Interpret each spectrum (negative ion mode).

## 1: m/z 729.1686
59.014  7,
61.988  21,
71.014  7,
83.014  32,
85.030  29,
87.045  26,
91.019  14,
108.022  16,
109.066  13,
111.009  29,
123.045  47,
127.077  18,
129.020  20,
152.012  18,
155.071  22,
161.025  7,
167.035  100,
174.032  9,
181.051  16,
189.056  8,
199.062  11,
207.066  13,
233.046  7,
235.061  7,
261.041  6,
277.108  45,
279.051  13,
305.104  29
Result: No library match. Candidate ion formulas, none certain: C34H33O18-, score 0.64; C22H37N2O25-, score 0.33. Assuming C34H33O18-: fragments: 277.108 C15H17O5-, 167.035 C8H7O4-, 123.045 C7H7O2-. CE 27.5.

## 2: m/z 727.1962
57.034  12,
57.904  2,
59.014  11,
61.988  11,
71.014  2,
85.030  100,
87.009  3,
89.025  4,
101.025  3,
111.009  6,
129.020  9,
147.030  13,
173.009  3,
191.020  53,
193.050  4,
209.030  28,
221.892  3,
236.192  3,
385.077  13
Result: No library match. No formula scored well. Small ions: 147.030 C5H7O5-, 129.020 C5H5O4-, 85.030 C4H5O2-, 59.014 C2H3O2-, 57.034 C3H5O-. CE 27.5.

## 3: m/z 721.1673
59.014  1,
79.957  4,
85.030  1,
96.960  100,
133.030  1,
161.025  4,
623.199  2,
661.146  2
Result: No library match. Candidate ion formulas, none certain: C29H37O19S-, score 0.39. CE 27.5.

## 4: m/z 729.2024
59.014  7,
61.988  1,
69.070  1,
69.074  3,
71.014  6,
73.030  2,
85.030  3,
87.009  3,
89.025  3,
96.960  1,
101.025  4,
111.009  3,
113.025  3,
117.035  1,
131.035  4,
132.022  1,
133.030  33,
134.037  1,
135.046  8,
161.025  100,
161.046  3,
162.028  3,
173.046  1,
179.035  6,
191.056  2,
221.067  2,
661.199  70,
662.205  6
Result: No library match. No formula scored well. Small ions: 71.014 C3H3O2-, 59.014 C2H3O2-. CE 27.5.

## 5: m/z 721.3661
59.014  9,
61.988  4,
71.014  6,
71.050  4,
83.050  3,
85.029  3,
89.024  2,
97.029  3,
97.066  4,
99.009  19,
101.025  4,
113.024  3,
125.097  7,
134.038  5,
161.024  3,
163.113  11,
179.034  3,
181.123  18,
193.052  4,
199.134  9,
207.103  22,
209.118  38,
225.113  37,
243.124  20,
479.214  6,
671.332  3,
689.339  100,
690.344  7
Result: Fragment formulas: 689.339 C33H53O15-, 225.113 C12H17O4-, 209.118 C12H17O3-. Likely formula C34H58O16 ([M-H]-, ion C34H57O16-). CE 27.5.

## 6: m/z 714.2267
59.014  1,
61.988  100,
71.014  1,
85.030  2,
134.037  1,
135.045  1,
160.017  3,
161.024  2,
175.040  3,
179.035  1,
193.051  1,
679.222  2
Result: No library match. Candidate ion formulas, none certain: C31H40NO18-, score 0.44. CE 27.5.

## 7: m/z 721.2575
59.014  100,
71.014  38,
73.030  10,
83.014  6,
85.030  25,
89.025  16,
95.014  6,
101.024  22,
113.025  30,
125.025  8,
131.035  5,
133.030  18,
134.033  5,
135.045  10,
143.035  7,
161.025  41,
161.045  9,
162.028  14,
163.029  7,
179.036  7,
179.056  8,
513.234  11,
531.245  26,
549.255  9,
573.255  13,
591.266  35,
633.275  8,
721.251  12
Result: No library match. Candidate ion formulas, none certain: C32H41N4O15-, score 0.17. Small ions: 113.025 C5H5O3-, 101.024 C4H5O3-, 85.030 C4H5O2-, 71.014 C3H3O2-, 59.014 C2H3O2-. Commonly read as 113.025 (hexuronic acid or hexose fragment), though other structures fit. CE 27.5.

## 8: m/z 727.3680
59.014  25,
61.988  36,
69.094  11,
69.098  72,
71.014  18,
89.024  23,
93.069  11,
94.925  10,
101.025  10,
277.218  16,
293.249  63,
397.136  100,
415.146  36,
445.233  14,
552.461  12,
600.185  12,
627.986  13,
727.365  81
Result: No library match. No formula scored well. Small ions: 101.025 C4H5O3-, 89.024 C3H5O3-, 71.014 C3H3O2-, 59.014 C2H3O2-. Commonly read as 89.024 (lactate), though other structures fit. CE 27.5.

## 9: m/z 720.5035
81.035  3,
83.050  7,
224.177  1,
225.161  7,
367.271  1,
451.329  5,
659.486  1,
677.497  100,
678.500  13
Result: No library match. No formula scored well. Neutral losses: HNCO to 677.497. Small ions: 83.050 C5H7O-. CE 27.5.

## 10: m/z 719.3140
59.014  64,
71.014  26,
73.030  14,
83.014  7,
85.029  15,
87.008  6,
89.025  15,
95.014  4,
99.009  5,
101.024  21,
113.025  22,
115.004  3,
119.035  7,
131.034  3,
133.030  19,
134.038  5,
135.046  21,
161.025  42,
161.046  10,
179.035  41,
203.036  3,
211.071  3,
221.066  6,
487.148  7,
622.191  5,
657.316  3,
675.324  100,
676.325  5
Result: Assigned ions: 675.324 C32H51O15-, 161.025 C9H5O3-, 59.014 C2H3O2-. Tentative composition C33H51O17-. CE 27.5.

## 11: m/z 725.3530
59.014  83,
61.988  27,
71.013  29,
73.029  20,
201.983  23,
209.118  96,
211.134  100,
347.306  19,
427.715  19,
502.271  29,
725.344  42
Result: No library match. No formula scored well. Small ions: 73.029 C3H5O2-, 71.013 C3H3O2-, 59.014 C2H3O2-. CE 27.5.

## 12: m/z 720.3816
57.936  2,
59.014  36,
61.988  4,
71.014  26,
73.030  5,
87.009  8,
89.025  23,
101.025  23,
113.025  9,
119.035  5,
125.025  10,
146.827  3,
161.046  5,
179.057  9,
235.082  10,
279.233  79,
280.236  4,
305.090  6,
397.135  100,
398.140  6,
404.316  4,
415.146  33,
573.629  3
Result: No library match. No formula scored well. Small ions: 125.025 C6H5O3-, 101.025 C4H5O3-, 89.025 C3H5O3-, 71.014 C3H3O2-, 59.014 C2H3O2-. Commonly read as 89.025 (lactate), though other structures fit. CE 27.5.

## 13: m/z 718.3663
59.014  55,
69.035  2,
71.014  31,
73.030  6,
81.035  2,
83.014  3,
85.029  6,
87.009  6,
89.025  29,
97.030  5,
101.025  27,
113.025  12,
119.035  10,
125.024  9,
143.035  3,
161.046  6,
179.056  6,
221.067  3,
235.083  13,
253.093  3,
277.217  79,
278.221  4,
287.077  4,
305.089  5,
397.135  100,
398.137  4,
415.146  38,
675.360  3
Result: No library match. Candidate ion formulas, none certain: C34H56NO15-, score 0.87. Assuming C34H56NO15-: fragment formulas: 397.135 C15H25O12-, 277.217 C18H29O2-. CE 27.5.

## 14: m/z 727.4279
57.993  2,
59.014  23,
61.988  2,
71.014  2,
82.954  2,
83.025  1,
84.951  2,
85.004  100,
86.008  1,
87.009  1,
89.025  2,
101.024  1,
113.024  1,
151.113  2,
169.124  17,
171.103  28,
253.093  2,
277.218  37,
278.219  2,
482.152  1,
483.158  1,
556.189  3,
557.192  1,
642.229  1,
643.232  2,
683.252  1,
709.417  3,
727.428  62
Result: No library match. Candidate ion formulas, none certain: C39H59N4O9-, score 0.10. Small ions: 171.103 C9H15O3-, 169.124 C10H17O2-, 59.014 C2H3O2-. CE 27.5.

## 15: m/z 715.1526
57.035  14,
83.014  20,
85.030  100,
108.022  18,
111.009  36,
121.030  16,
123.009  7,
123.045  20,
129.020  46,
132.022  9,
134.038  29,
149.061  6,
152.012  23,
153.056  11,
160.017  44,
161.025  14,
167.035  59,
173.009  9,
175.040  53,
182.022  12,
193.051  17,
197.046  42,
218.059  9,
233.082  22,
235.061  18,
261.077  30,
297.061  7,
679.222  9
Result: Likely formula C33H32O18 ([M-H]-, ion C33H31O18-). CE 27.5.

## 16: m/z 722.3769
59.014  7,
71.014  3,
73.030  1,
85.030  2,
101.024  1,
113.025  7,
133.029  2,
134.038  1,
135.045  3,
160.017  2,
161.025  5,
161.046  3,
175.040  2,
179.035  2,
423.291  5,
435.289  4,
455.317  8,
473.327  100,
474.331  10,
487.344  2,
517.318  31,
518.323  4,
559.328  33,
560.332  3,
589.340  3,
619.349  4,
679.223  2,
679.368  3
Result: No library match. No formula scored well. Small ions: 113.025 C5H5O3-, 59.014 C2H3O2-. CE 27.5.

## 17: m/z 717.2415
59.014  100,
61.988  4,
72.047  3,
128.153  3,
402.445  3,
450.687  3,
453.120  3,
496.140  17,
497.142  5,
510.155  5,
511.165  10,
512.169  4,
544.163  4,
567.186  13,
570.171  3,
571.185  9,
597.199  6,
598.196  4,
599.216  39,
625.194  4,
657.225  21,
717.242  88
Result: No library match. Candidate ion formulas, none certain: C36H37N4O12-, score 0.12. Small ions: 59.014 C2H3O2-. CE 27.5.

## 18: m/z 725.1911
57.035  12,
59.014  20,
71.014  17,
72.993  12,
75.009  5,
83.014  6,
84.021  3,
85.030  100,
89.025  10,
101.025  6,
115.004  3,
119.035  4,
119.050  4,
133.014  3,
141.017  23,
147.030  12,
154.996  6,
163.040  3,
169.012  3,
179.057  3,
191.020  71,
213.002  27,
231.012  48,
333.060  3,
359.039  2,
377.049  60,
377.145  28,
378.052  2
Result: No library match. No formula scored well. Small ions: 147.030 C5H7O5-, 85.030 C4H5O2-, 71.014 C3H3O2-, 59.014 C2H3O2-, 57.035 C3H5O-. CE 27.5.

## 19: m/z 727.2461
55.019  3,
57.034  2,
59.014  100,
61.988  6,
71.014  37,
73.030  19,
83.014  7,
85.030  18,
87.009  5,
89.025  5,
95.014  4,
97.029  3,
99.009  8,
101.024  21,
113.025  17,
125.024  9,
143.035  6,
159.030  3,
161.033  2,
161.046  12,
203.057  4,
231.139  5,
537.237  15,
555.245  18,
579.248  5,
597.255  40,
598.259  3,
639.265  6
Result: Assigned ions: 597.255 C29H41O13-, 71.014 C3H3O2-, 59.014 C2H3O2-. Tentative composition C33H43O18-. CE 27.5.

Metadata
Species named by the depositors: Leonurus japonicus
Instrument: Q Exactive
Project: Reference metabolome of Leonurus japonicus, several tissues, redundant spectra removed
